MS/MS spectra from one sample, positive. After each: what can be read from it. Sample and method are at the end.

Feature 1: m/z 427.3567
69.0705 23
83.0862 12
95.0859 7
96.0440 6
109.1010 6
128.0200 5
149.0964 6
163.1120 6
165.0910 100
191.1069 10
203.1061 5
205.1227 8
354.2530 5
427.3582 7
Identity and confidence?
Ion C29H47O2+, likely [M+H]+ of C29H46O2; structure open. Elutes at 7.1 min.
Candidates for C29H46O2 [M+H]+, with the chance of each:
- CC(C)=CCCC(C)=CCCC(C)CCCC1(C)CCc2c(C)c(O)c(C)c(C)c2O1: 49%
- something else: 51%
Peak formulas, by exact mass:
- 69.0705: C5H9+
- 83.0862: C6H11+
- 95.0859: C7H11+
- 109.1010: C8H13+
- 149.0964: C10H13O+
- 163.1120: C11H15O+
- 165.0910: C10H13O2+
- 191.1069: C12H15O2+
- 203.1061: C13H15O2+
- 205.1227: C13H17O2+
- 427.3582: precursor

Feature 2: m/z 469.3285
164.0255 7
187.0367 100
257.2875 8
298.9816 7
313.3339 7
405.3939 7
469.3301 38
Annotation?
Ion formula probably C28H46NaO4+. Elutes at 6.9 min.
Peak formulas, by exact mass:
- 187.0367: C9H8NaO3+
- 469.3301: precursor

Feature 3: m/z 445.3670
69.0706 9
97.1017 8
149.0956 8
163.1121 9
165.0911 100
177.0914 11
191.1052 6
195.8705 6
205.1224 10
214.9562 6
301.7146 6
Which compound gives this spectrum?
Ion C29H49O3+, likely [M+H]+ of C29H48O3; structure open. Elutes at 6.7 min.
Candidates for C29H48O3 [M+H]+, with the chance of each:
- Cc1c(C)c2c(c(C)c1O)CC(=O)C(C)(CCCC(C)CCCC(C)CCCC(C)C)O2: 13%
- Cc1c(C)c2c(c(C)c1O)CCC(C)(CCCC(C)CCCC(C)CCCC1(C)CO1)O2 (in silico): 3%
- something else: 84%
Peak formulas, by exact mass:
- 69.0706: C5H9+
- 97.1017: C7H13+
- 149.0956: C10H13O+
- 163.1121: C11H15O+
- 165.0911: C10H13O2+
- 177.0914: C11H13O2+
- 205.1224: C13H17O2+

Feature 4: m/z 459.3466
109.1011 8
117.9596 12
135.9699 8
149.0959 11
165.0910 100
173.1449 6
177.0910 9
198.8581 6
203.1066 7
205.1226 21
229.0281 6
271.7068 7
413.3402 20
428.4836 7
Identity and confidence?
Composition C29H47O4+; not identified further. A better scan would help confirm this. Elutes at 6.8 min.
Candidates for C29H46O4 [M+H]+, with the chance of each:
- CC(=CCCC(C)CCCC(C)CCCC1(C)CCc2c(C)c(O)c(C)c(C)c2O1)C(=O)O (in silico): 12%
- Cc1c(C)c2c(c(C=O)c1O)CCC(C)(C(=O)CCC(C)CCCC(C)CCCC(C)C)O2: 8%
- something else: 80%
Peak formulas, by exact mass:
- 109.1011: C8H13+
- 149.0959: C10H13O+
- 165.0910: C10H13O2+
- 177.0910: C11H13O2+
- 203.1066: C13H15O2+
- 205.1226: C13H17O2+
- 413.3402: C28H45O2+ (CH2O2 lost)

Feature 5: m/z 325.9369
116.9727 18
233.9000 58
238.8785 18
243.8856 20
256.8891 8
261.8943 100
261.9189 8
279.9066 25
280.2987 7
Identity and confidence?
Reads as inorganic or metal-containing ion. Elutes at 6.7 min.

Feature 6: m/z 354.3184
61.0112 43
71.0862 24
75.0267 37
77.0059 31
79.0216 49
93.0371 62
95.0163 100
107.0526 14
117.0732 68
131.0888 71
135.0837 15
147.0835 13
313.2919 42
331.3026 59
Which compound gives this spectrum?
By mass alone: 71.0862 C5H11+. No formula scored well. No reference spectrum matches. Elutes at 6.9 min.

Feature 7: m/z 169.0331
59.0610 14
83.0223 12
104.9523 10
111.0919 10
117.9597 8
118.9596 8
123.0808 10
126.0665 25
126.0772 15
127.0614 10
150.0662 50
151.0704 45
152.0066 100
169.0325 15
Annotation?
Likely Triuret, NC(=O)NC(=O)NC(N)=O (C3H6N4O3, [M+Na]+). Elutes at 7.5 min.

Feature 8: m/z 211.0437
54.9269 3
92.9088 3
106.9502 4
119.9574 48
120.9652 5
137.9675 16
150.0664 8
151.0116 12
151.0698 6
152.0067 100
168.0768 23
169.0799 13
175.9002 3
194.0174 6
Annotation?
Ranked ion formulas (unconfirmed): C6H16BrN2O+, score 0.17. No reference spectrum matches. Elutes at 7.2 min.

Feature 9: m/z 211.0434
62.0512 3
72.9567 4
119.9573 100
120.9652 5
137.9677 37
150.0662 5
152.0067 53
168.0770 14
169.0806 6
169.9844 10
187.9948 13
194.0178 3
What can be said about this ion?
Ranked ion formulas (unconfirmed): C6H16BrN2O+, score 0.12. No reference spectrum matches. Elutes at 6.6 min.

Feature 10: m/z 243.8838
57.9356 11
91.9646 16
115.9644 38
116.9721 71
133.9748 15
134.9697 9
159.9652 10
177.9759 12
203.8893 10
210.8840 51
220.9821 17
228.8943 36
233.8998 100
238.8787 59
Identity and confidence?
Reads as inorganic or metal-containing ion. Elutes at 6.6 min.

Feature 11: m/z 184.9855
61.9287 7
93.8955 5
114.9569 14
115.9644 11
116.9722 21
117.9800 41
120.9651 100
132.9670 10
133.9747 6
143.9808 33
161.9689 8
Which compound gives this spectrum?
Reads as inorganic or metal-containing ion. A better scan would help confirm this. Elutes at 7.2 min.

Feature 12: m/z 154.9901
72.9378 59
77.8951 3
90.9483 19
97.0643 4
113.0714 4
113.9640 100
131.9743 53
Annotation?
Reads as inorganic or metal-containing ion. Elutes at 7.3 min.

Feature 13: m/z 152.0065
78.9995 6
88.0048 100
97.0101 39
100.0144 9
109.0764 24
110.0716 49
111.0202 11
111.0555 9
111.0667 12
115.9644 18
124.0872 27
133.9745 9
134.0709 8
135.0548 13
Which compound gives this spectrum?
Ion formula probably C3H3N3NaO3+. Another ion of the same compound would help confirm this. Much of the strong signal is not assigned to this ion. Elutes at 7.1 min.

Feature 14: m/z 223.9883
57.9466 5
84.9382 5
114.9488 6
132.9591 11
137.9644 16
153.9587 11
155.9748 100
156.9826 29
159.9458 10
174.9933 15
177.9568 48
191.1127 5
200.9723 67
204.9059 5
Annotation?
Reads as inorganic or metal-containing ion. Elutes at 7.1 min.

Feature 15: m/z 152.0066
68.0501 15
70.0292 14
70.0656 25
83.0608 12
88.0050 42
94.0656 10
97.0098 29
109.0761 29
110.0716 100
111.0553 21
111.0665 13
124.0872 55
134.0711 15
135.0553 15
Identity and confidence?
Ion formula probably C3H3N3NaO3+. Another ion of the same compound would help confirm this. Elutes at 7.5 min.

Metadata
Species: Homo sapiens
Acquired on: Q Exactive
Study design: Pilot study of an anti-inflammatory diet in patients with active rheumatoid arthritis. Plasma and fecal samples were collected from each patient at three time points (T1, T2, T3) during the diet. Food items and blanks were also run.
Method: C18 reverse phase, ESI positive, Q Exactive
Time: visit T2
Treatment: anti-inflammatory diet
Material: feces
Extract: methanol-water (1:1)
Clinical group: rheumatoid arthritis
Dataset: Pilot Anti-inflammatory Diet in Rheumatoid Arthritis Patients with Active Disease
Keywords: rheumatoid arthritis, diet
